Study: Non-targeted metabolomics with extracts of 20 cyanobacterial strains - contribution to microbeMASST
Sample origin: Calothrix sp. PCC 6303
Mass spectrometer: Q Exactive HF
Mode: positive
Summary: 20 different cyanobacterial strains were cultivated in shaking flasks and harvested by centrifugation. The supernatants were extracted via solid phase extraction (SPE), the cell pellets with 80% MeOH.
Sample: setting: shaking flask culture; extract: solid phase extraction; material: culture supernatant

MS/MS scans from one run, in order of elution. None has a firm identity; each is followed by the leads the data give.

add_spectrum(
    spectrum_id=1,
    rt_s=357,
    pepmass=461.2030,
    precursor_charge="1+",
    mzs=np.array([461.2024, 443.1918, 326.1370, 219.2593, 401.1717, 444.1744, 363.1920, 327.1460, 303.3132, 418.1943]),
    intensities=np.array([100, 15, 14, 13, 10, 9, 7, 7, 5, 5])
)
Composition C22H29N4O7+; not identified further. A better scan would help confirm this.

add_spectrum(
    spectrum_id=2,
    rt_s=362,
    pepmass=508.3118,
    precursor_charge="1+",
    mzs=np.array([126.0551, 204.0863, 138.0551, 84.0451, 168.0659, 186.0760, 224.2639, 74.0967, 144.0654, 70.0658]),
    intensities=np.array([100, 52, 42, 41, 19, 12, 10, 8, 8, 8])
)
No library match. Formula: undetermined. Small ions: 168.0659 C8H10NO3+, 144.0654 C6H10NO3+, 138.0551 C7H8NO2+, 126.0551 C6H8NO2+, 74.0967 C4H12N+.

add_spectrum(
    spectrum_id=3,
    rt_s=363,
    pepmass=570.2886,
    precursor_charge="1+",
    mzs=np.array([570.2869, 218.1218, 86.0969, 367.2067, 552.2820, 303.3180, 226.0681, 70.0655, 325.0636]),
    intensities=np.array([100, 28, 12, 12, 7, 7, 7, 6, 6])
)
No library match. Formula: undetermined. Small ions: 86.0969 C5H12N+, 70.0655 C4H8N+. Possible markers: 86.0969 (leucine or isoleucine immonium), 70.0655 (proline immonium).

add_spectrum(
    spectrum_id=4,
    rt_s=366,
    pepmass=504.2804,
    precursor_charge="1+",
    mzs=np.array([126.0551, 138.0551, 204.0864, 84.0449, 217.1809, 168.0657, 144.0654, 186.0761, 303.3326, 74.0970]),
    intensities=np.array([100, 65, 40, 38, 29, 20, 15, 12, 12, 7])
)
Best ion formula, uncertain: C24H42NO10+.
Peak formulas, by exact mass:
- 217.1809 C12H25O3+
- 204.0864 C8H14NO5+
- 186.0761 C8H12NO4+
- 168.0657 C8H10NO3+
- 144.0654 C6H10NO3+
- 138.0551 C7H8NO2+
- 126.0551 C6H8NO2+
- 84.0449 C4H6NO+
- 74.0970 C4H12N+

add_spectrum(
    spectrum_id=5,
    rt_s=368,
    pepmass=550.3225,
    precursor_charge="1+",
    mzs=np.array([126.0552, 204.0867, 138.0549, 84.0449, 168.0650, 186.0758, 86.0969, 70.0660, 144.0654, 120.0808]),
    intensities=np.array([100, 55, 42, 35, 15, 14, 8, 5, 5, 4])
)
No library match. Formula: undetermined. Small ions: 138.0549 C7H8NO2+, 126.0552 C6H8NO2+, 86.0969 C5H12N+, 84.0449 C4H6NO+. Possible markers: 84.0449 (glutamate or glutamine fragment).

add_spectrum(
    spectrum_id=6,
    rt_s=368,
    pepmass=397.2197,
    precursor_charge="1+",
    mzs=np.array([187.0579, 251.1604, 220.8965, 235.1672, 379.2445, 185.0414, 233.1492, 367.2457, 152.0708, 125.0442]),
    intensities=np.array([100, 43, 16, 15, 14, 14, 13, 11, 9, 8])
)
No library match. Formula: undetermined. Precursor loses C6H10O5 to 235.1672. Small ions: 152.0708 C8H10NO2+.

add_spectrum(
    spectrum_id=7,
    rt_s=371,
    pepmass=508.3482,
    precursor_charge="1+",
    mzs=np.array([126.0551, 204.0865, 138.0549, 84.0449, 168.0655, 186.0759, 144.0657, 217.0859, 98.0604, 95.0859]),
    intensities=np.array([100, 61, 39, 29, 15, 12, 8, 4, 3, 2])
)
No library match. Formula: undetermined. Small ions: 168.0655 C8H10NO3+, 144.0657 C6H10NO3+, 138.0549 C7H8NO2+, 126.0551 C6H8NO2+, 84.0449 C4H6NO+. Possible markers: 84.0449 (glutamate or glutamine fragment).

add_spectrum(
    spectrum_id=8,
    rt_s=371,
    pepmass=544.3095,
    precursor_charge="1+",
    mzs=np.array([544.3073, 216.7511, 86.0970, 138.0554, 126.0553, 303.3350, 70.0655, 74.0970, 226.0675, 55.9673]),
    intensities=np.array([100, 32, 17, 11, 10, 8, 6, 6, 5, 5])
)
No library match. Formula: undetermined. Small ions: 138.0554 C7H8NO2+, 126.0553 C6H8NO2+, 86.0970 C5H12N+, 74.0970 C4H12N+, 70.0655 C4H8N+. Possible markers: 86.0970 (leucine or isoleucine immonium), 70.0655 (proline immonium).

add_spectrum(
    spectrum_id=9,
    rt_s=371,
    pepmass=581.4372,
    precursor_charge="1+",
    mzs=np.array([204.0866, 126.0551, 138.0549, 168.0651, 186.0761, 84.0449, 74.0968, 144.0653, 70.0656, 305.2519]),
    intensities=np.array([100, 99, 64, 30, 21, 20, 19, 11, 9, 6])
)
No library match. Formula: undetermined. Small ions: 144.0653 C6H10NO3+, 138.0549 C7H8NO2+, 126.0551 C6H8NO2+, 84.0449 C4H6NO+, 74.0968 C4H12N+, 70.0656 C4H8N+. Possible markers: 84.0449 (glutamate or glutamine fragment).

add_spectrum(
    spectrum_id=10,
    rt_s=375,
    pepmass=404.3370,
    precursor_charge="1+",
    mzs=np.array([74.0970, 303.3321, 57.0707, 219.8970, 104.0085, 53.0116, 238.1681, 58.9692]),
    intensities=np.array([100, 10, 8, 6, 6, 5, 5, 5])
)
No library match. Candidate ion formulas, none certain: C22H46NO5+ (36% of fragment height). Small ions: 74.0970 C4H12N+.

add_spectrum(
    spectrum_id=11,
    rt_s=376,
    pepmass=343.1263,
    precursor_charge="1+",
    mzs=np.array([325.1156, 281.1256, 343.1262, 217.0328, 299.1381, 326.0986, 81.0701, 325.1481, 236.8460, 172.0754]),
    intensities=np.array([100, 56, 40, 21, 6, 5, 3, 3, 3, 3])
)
Best ion formula, uncertain: C16H18F3N2O3+. A better scan would help confirm this.
Candidates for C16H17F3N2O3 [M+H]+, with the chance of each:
- O=C1NN=C(c2ccc(C3CCC(O)CC3)c(C(F)(F)F)c2)CO1, p=25%
- other, p=75%
Peak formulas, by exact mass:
- 343.1262 precursor
- 325.1156 C16H16F3N2O2+
- 299.1381 C15H18F3N2O+
- 281.1256 C15H16F3N2+

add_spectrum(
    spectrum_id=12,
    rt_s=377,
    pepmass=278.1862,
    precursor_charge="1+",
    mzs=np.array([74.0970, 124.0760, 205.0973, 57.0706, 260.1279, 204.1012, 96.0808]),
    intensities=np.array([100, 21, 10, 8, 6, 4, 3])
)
Likely formula C15H23N3O2 ([M+H]+, ion C15H24N3O2+). Class: Benzene and substituted derivatives.
Peak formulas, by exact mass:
- 205.0973 C11H13N2O2+
- 124.0760 C7H10NO+
- 74.0970 C4H12N+
- 57.0706 C4H9+

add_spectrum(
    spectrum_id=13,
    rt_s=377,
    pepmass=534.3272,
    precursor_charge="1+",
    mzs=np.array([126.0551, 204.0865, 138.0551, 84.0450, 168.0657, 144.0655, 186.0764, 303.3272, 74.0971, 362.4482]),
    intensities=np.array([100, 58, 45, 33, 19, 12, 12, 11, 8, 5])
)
Likely formula C26H47NO10 ([M+H]+, ion C26H48NO10+).
Peak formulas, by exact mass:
- 204.0865 C8H14NO5+
- 186.0764 C8H12NO4+
- 168.0657 C8H10NO3+
- 144.0655 C6H10NO3+
- 138.0551 C7H8NO2+
- 126.0551 C6H8NO2+
- 84.0450 C4H6NO+
- 74.0971 C4H12N+

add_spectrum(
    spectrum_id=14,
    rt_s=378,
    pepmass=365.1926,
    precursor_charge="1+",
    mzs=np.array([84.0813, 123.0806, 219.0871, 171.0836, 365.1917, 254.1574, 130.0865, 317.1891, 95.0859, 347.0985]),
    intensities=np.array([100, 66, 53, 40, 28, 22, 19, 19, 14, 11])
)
Likely formula C16H32N2O3S2 ([M+H]+, ion C16H33N2O3S2+).
Candidates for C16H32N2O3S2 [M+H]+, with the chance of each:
- CSCCC(CCCCC(=O)NCCCCC(N)C(=O)O)SC (in silico), p=18%
- other, p=82%
Peak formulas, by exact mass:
- 365.1917 precursor
- 317.1891 C15H29N2O3S+
- 254.1574 C14H24NOS+
- 219.0871 C10H19OS2+
- 171.0836 C9H15OS+
- 130.0865 C6H12NO2+
- 123.0806 C8H11O+
- 95.0859 C7H11+
- 84.0813 C5H10N+

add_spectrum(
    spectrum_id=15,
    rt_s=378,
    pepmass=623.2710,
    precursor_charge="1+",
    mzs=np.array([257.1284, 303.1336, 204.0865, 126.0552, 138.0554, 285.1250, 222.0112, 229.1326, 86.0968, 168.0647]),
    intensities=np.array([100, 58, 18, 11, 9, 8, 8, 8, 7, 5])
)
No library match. Formula: undetermined. Small ions: 138.0554 C7H8NO2+, 126.0552 C6H8NO2+, 86.0968 C5H12N+.

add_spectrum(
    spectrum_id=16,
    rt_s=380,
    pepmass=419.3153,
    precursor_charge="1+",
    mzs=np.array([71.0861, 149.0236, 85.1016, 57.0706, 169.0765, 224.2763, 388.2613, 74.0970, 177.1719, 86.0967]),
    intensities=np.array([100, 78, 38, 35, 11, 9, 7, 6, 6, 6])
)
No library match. Candidate ion formulas, none certain: C26H43O4+ (45% of fragment height). Top candidate: [M+H]+ of C26H42O4. Assuming C26H43O4+: fragment formulas: 149.0236 C8H5O3+, 85.1016 C6H13+, 71.0861 C5H11+, 57.0706 C4H9+.

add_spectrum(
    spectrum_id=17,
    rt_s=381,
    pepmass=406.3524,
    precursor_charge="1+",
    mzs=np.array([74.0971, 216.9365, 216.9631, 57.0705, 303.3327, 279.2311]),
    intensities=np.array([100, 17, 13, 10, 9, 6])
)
Best ion formula, uncertain: C22H48NO5+.
Peak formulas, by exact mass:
- 74.0971 C4H12N+
- 57.0705 C4H9+

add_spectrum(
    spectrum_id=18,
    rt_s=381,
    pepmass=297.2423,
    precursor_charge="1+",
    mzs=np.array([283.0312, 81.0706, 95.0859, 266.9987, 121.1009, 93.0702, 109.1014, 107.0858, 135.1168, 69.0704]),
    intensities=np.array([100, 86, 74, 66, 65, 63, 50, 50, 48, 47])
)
Likely formula C18H32O3 ([M+H]+, ion C18H33O3+).
Peak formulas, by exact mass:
- 135.1168 C10H15+
- 121.1009 C9H13+
- 109.1014 C8H13+
- 107.0858 C8H11+
- 95.0859 C7H11+
- 93.0702 C7H9+
- 81.0706 C6H9+
- 69.0704 C5H9+

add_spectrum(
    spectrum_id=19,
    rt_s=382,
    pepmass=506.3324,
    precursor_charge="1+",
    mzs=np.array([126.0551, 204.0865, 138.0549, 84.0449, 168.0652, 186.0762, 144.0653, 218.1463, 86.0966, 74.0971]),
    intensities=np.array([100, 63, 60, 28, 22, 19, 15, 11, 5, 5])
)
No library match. Formula: undetermined. Small ions: 144.0653 C6H10NO3+, 138.0549 C7H8NO2+, 126.0551 C6H8NO2+, 84.0449 C4H6NO+. Possible markers: 84.0449 (glutamate or glutamine fragment).

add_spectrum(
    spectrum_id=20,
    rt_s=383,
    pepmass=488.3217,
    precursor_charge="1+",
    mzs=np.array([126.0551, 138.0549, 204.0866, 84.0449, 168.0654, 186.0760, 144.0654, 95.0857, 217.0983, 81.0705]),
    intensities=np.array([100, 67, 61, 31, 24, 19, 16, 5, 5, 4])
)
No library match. Formula: undetermined. Small ions: 168.0654 C8H10NO3+, 144.0654 C6H10NO3+, 138.0549 C7H8NO2+, 126.0551 C6H8NO2+, 95.0857 C7H11+, 84.0449 C4H6NO+. Possible markers: 84.0449 (glutamate or glutamine fragment).

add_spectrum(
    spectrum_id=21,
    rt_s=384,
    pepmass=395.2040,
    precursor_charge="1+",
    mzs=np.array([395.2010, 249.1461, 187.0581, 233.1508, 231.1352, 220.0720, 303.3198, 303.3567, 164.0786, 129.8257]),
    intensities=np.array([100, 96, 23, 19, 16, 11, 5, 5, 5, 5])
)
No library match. Formula: undetermined. Precursor loses C6H10O4 to 249.1461, C6H10O5 to 233.1508.

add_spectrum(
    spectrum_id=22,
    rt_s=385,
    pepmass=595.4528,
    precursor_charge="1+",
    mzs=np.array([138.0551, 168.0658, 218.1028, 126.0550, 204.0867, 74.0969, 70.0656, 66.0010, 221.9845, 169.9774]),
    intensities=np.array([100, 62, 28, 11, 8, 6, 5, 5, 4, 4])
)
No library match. Formula: undetermined. Small ions: 168.0658 C8H10NO3+, 138.0551 C7H8NO2+, 126.0550 C6H8NO2+, 74.0969 C4H12N+, 70.0656 C4H8N+.

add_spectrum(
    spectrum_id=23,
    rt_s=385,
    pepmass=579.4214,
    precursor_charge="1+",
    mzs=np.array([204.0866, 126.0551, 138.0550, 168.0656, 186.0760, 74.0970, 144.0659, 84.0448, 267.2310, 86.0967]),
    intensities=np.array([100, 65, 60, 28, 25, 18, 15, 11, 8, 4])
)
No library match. Formula: undetermined. Small ions: 168.0656 C8H10NO3+, 144.0659 C6H10NO3+, 138.0550 C7H8NO2+, 126.0551 C6H8NO2+, 84.0448 C4H6NO+, 74.0970 C4H12N+.

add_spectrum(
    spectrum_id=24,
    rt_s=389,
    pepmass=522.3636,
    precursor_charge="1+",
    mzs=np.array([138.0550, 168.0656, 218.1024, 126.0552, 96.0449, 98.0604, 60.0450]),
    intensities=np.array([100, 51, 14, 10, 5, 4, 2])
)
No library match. Formula: undetermined. Small ions: 168.0656 C8H10NO3+, 138.0550 C7H8NO2+, 126.0552 C6H8NO2+.

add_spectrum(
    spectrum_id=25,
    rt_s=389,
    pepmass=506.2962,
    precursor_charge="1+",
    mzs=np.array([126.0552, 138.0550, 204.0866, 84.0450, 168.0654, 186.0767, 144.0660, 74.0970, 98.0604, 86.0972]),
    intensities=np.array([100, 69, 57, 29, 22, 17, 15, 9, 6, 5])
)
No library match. Formula: undetermined. Small ions: 168.0654 C8H10NO3+, 144.0660 C6H10NO3+, 138.0550 C7H8NO2+, 126.0552 C6H8NO2+, 98.0604 C5H8NO+, 84.0450 C4H6NO+, 74.0970 C4H12N+. Possible markers: 84.0450 (glutamate or glutamine fragment).

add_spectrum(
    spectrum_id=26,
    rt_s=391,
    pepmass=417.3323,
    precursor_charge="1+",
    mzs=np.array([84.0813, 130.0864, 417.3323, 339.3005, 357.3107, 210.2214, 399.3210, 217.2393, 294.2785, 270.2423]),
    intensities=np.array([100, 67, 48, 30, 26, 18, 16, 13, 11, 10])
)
Likely formula C22H44N2O5 ([M+H]+, ion C22H45N2O5+).
Peak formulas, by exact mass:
- 417.3323 precursor
- 339.3005 C20H39N2O2+
- 270.2423 C16H32NO2+
- 210.2214 C14H28N+
- 130.0864 C6H12NO2+
- 84.0813 C5H10N+

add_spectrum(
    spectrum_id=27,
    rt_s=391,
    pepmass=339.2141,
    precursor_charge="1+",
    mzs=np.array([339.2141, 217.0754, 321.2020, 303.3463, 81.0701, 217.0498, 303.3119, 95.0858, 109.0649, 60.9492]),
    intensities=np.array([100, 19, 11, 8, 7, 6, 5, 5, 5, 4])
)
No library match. Formula: undetermined. Small ions: 109.0649 C7H9O+, 95.0858 C7H11+, 81.0701 C6H9+.

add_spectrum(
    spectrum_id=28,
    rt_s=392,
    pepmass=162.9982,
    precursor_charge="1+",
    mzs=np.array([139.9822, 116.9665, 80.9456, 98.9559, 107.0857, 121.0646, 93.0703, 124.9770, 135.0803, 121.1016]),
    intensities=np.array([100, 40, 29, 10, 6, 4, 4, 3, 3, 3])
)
Reads as inorganic or metal-containing ion.

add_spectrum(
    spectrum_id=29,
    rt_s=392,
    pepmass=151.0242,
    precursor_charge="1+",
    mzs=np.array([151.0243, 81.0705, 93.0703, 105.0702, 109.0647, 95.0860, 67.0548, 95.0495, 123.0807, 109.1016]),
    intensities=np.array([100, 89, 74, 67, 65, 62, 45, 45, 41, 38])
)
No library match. Formula: undetermined.

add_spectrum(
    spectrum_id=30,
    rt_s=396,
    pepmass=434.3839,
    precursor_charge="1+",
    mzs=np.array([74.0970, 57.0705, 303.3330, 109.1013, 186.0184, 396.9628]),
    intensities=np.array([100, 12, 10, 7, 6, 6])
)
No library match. Candidate ion formulas, none certain: C24H52NO5+ (63% of fragment height). Assuming C24H52NO5+: main product ions: 109.1013 C8H13+, 57.0705 C4H9+.

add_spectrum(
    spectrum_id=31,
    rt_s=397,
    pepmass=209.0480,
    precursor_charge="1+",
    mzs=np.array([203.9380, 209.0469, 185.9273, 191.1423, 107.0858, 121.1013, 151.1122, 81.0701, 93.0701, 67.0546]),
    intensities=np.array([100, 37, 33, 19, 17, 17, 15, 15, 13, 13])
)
Reads as inorganic or metal-containing ion. A better scan would help confirm this.

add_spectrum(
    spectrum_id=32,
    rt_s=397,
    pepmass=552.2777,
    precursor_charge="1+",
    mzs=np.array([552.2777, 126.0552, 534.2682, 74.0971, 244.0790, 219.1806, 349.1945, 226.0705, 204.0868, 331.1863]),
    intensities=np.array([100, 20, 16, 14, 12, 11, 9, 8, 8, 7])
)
Best ion formula, uncertain: C26H43NNaO10+.
Peak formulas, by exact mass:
- 552.2777 precursor
- 534.2682 C26H41NNaO9+
- 244.0790 C8H15NNaO6+
- 226.0705 C10H12NO5+
- 204.0868 C8H14NO5+
- 126.0552 C6H8NO2+
- 74.0971 C4H12N+

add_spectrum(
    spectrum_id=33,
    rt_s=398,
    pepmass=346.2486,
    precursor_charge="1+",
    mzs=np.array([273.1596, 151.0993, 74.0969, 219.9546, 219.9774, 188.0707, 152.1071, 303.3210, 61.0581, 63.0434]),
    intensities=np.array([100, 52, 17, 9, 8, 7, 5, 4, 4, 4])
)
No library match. Candidate ion formulas, none certain: C20H32N3O2+ (69% of fragment height). Top candidate: [M+H]+ of C20H31N3O2. Assuming C20H32N3O2+: peaks explained: 273.1596 C16H21N2O2+, 188.0707 C11H10NO2+, 152.1071 C9H14NO+, 74.0969 C4H12N+.

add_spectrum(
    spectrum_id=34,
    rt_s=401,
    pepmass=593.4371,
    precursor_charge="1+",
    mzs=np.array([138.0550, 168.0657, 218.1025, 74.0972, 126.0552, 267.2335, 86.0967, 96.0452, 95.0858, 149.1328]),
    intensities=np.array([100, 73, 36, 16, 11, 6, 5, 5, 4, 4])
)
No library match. Formula: undetermined. Small ions: 168.0657 C8H10NO3+, 138.0550 C7H8NO2+, 126.0552 C6H8NO2+, 86.0967 C5H12N+.
